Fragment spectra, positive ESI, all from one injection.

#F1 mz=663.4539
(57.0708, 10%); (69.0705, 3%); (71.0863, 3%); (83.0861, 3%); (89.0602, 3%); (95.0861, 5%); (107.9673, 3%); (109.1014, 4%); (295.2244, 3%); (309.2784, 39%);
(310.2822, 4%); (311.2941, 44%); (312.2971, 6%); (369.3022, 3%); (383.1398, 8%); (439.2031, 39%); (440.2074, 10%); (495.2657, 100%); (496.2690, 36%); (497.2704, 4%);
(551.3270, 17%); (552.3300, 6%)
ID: Tentatively Tris(2,4-di-tert-butylphenyl)phosphate, CC(C)(C)c1ccc(OP(=O)(Oc2ccc(C(C)(C)C)cc2C(C)(C)C)Oc2ccc(C(C)(C)C)cc2C(C)(C)C)c(C(C)(C)C)c1 or a related isomer (C42H63O4P, [M+H]+). Confidence 0.61. Retention time: 23.6 min.
Assigned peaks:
495.2657: C30H40O4P+
439.2031: C26H32O4P+
95.0861: C7H11+
57.0708: C4H9+
Possible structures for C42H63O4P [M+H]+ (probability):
Tris(2,4-di-tert-butylphenyl)phosphate, CC(C)(C)c1ccc(OP(=O)(Oc2ccc(C(C)(C)C)cc2C(C)(C)C)Oc2ccc(C(C)(C)C)cc2C(C)(C)C)c(C(C)(C)C)c1 (0.21)
tris(3,5-ditert-butylphenyl) phosphate, CC(C)(C)c1cc(OP(=O)(Oc2cc(C(C)(C)C)cc(C(C)(C)C)c2)Oc2cc(C(C)(C)C)cc(C(C)(C)C)c2)cc(C(C)(C)C)c1 (0.04)
something else (0.75)

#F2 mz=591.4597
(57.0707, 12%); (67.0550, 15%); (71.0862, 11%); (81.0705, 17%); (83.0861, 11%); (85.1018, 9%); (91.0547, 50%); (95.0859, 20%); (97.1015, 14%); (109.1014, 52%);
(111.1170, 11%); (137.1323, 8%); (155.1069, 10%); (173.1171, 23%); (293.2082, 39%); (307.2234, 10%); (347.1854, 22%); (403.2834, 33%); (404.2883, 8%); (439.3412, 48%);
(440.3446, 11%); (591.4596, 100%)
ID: Best ion formula, uncertain: C34H64NaO6+. Retention time: 23.6 min.
Assigned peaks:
591.4596: C34H64NaO6+ (precursor)
439.3412: C24H48NaO5+
403.2834: C23H40NaO4+
173.1171: C9H17O3+
155.1069: C9H15O2+
137.1323: C10H17+
111.1170: C8H15+
109.1014: C8H13+
97.1015: C7H13+
95.0859: C7H11+
91.0547: C7H7+
85.1018: C6H13+
83.0861: C6H11+
81.0705: C6H9+
71.0862: C5H11+
67.0550: C5H7+
57.0707: C4H9+

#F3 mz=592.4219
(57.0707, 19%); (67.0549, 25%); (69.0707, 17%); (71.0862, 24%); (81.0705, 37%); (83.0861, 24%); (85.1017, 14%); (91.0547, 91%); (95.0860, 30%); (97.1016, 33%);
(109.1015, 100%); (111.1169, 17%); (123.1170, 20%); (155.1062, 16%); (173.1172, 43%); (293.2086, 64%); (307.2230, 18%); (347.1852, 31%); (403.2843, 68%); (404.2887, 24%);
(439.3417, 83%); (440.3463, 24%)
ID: By mass alone: 173.1172 C9H17O3+, 123.1170 C9H15+, 111.1169 C8H15+, 109.1015 C8H13+, 97.1016 C7H13+, 95.0860 C7H11+, 91.0547 C7H7+, 85.1017 C6H13+, 83.0861 C6H11+, 81.0705 C6H9+. Commonly read as 91.0547 (benzyl or tropylium), though other structures fit. Formula: undetermined. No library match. Retention time: 23.6 min.

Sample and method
Species: Streptomyces nojiriensis
Acquired on: Q Exactive HF
Study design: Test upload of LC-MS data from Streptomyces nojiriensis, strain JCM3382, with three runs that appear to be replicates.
Strain: JCM3382
Dataset: Test upload 20210730 test Data set
